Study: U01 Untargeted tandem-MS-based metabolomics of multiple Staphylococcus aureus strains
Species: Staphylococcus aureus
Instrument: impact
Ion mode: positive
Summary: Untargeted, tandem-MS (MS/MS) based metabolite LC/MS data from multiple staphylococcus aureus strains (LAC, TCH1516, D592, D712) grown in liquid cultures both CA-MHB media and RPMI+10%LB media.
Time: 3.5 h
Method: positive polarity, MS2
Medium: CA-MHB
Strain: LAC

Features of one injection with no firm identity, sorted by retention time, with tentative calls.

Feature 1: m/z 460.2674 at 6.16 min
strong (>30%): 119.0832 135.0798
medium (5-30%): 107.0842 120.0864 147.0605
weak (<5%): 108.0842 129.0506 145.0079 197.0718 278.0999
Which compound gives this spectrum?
The ion is C26H38NO6+. A better scan would help confirm this. Some main peaks are unassigned, so the spectrum may be mixed.

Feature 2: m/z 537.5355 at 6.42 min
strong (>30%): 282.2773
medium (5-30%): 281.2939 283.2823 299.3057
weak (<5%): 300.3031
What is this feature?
Tentatively N-[2-(hexadecanoylamino)ethyl]hexadecanamide, CCCCCCCCCCCCCCCC(=O)NCCNC(=O)CCCCCCCCCCCCCCC or a related isomer (C34H68N2O2, [M+H]+). Class: Fatty Acyls.
Structure candidates for C34H68N2O2 [M+H]+, most likely first: 66% N-[2-(hexadecanoylamino)ethyl]hexadecanamide, CCCCCCCCCCCCCCCC(=O)NCCNC(=O)CCCCCCCCCCCCCCC; 34% none of these
Peak assignments: 281.2939 C18H37N2+; 282.2773 C18H36NO+; 299.3057 C18H39N2O+

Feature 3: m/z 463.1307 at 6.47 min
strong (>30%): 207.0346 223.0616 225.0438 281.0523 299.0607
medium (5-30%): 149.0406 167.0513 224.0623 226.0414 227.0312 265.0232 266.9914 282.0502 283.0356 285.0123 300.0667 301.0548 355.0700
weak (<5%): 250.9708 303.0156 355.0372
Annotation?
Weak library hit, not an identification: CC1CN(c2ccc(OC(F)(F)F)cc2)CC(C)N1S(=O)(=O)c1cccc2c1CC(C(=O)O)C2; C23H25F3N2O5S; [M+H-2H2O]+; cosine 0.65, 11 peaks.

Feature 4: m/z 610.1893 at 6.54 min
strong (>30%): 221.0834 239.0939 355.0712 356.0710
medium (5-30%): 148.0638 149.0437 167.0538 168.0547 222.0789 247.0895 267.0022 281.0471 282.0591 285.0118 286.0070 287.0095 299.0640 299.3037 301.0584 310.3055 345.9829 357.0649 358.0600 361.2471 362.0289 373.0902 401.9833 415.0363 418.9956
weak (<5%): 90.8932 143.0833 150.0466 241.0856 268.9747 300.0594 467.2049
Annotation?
Reads as siloxane background ion.

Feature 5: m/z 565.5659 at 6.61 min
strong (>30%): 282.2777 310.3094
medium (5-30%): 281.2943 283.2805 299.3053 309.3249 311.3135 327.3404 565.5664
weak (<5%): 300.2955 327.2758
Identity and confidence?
Likely N-[2-(hexadecanoylamino)ethyl]octadecanamide, CCCCCCCCCCCCCCCCCC(=O)NCCNC(=O)CCCCCCCCCCCCCCC or a close isomer (C36H72N2O2, [M+H]+). Class: Fatty Acyls.
Structure candidates for C36H72N2O2 [M+H]+, most likely first: 73% N-[2-(hexadecanoylamino)ethyl]octadecanamide, CCCCCCCCCCCCCCCCCC(=O)NCCNC(=O)CCCCCCCCCCCCCCC; 27% none of these
Peak assignments: 281.2943 C18H37N2+; 282.2777 C18H36NO+; 299.3053 C18H39N2O+; 309.3249 C20H41N2+; 310.3094 C20H40NO+; 565.5664 C36H73N2O2+ (precursor)

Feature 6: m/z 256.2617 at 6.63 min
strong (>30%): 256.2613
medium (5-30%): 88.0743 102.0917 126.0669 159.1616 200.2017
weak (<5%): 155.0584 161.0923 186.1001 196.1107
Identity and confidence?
Ion formula probably C16H34NO+.

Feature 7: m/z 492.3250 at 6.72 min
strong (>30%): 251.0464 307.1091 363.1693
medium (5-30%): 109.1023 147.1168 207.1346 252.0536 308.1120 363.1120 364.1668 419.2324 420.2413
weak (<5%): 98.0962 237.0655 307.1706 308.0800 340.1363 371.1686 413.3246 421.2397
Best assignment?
Tentatively bis(2,4-ditert-butylphenyl) hydrogen phosphate, CC(C)(C)c1ccc(OP(=O)(O)Oc2ccc(C(C)(C)C)cc2C(C)(C)C)c(C(C)(C)C)c1 (C28H43O4P, [M+NH4]+). Class: Organic phosphoric acids and derivatives.
Structure candidates for C28H43O4P [M+NH4]+, most likely first: 61% bis(2,4-ditert-butylphenyl) hydrogen phosphate, CC(C)(C)c1ccc(OP(=O)(O)Oc2ccc(C(C)(C)C)cc2C(C)(C)C)c(C(C)(C)C)c1; 4% bis(2,6-ditert-butylphenyl) hydrogen phosphate, CC(C)(C)c1cccc(C(C)(C)C)c1OP(=O)(O)Oc1c(C(C)(C)C)cccc1C(C)(C)C; 3% bis(3,5-ditert-butylphenyl) hydrogen phosphate, CC(C)(C)c1cc(OP(=O)(O)Oc2cc(C(C)(C)C)cc(C(C)(C)C)c2)cc(C(C)(C)C)c1; 32% none of these
Peak assignments: 147.1168 C11H15+; 237.0655 C12H14O3P+; 307.1091 C16H20O4P+; 363.1693 C20H28O4P+; 364.1668 C19H27NO4P+; 419.2324 C24H36O4P+ (C4H11N lost)

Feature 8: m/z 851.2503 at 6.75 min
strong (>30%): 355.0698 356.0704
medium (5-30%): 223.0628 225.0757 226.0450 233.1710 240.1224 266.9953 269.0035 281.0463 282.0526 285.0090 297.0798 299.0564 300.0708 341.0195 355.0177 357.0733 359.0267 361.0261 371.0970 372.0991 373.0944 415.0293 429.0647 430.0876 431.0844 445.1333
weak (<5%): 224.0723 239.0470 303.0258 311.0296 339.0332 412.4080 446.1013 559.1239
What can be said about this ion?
Reads as siloxane background ion.

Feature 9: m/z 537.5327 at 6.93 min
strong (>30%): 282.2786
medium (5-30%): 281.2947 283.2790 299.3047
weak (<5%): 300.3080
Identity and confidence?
Tentatively N-[2-(hexadecanoylamino)ethyl]hexadecanamide, CCCCCCCCCCCCCCCC(=O)NCCNC(=O)CCCCCCCCCCCCCCC or a related isomer (C34H68N2O2, [M+H]+). Class: Fatty Acyls.
Structure candidates for C34H68N2O2 [M+H]+, most likely first: 68% N-[2-(hexadecanoylamino)ethyl]hexadecanamide, CCCCCCCCCCCCCCCC(=O)NCCNC(=O)CCCCCCCCCCCCCCC; 32% none of these
Peak assignments: 281.2947 C18H37N2+; 282.2786 C18H36NO+; 299.3047 C18H39N2O+
